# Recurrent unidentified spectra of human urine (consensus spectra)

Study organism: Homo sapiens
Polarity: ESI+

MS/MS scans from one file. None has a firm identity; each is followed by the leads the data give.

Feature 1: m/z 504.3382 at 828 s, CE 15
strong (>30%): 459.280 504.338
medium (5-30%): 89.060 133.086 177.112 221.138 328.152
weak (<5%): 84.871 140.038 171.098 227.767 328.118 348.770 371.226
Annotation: Tentative composition C22H50NO11+. The call may need more than this one scan.
Assigned peaks: 89.060 = C4H9O2+; 133.086 = C6H13O3+; 177.112 = C8H17O4+; 221.138 = C10H21O5+; 459.280 = C20H43O11+ (C2H7N lost); 504.338 = C22H50NO11+ precursor

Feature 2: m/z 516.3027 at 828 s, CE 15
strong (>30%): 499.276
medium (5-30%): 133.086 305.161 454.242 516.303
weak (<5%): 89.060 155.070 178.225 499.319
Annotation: [M+NH4]+ of C22H42O12; best candidate, uncertain: OCCOCCOCCOCCOC1COC2C(OCCOCCOCCOCCO)COC12.
Chance of each structure for C22H42O12 [M+NH4]+: OCCOCCOCCOCCOC1COC2C(OCCOCCOCCOCCO)COC12 55%; O=C(CCCCC(=O)OCCOCCOCCOCCO)OCCOCCOCCOCCO 7%; not listed 38%
Assigned peaks: 89.060 = C4H9O2+; 133.086 = C6H13O3+; 155.070 = C8H11O3+; 499.276 = C22H43O12+ (NH3 lost); 516.303 = C22H46NO12+ precursor

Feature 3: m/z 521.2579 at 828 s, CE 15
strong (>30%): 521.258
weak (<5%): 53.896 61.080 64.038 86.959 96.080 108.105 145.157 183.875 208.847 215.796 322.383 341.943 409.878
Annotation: Tentative composition C22H42NaO12+. This ion alone may not settle the call.

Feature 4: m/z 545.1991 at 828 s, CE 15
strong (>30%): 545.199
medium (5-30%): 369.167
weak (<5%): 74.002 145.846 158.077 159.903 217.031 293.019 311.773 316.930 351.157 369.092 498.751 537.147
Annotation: Tentative composition C26H34NaO11+. This scan alone may not settle the call.

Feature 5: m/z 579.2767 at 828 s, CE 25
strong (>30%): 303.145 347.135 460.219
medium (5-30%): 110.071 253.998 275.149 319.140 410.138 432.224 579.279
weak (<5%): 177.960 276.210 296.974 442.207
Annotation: Tentative composition C26H39N6O9+.
Assigned peaks: 110.071 = C5H8N3+; 275.149 = C13H23O6+; 442.207 = C21H32NO9+; 460.219 = C22H30N5O6+; 579.279 = C26H39N6O9+ precursor

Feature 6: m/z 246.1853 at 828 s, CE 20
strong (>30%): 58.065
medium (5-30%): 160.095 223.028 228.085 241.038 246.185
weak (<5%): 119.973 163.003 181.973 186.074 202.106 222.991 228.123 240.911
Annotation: Tentative composition C16H24NO+.
Chance of each structure for C16H25NO2 [M+H-H2O]+: Tramadol, COc1cccc(C2(O)CCCCC2CN(C)C)c1 30%; not listed 70%
Assigned peaks: 58.065 = C3H8N+; 246.185 = C16H24NO+ precursor

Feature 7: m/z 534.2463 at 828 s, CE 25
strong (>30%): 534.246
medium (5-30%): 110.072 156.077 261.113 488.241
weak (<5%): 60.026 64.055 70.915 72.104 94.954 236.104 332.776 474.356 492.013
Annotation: Tentative formulas, best first: C27H40N3O4S2+, score 0.19; C26H36N3O9+, score 0.12. Losses from the precursor: CH2O2 to 488.241. Fragments with one fitting formula: 156.077 C6H10N3O2+, 110.072 C5H8N3+.

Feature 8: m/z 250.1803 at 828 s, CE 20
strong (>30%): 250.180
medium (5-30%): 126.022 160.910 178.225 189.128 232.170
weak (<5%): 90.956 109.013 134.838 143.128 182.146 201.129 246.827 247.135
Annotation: Tentative composition C15H24NO2+.
